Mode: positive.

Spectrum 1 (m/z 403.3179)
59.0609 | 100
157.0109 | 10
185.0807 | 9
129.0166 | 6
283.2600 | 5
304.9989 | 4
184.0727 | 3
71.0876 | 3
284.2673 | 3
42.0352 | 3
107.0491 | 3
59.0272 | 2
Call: Tentative composition C21H43N2O5+. This ion alone may not settle the call. Confidence 0.77. Retention 1.4 min. Energy setting: 20.

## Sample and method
Species named by the depositors: Mesocricetus auratus
Mass spectrometer: Agilent 6545 QTOF
Study design: Untargeted lipidomics of Syrian hamster brain across hibernation stages: torpor, arousal and euthermic control. The study uses iterative MS/MS to annotate brain lipids and re-identify a methylated lysophosphatidic acid that increases in torpor.
This injection: material: Brain; chromatography: Reversed phase; Agilent InfinityLab Poroshell 120 EC-C18 (100 x 3mm,2.7um)
Project: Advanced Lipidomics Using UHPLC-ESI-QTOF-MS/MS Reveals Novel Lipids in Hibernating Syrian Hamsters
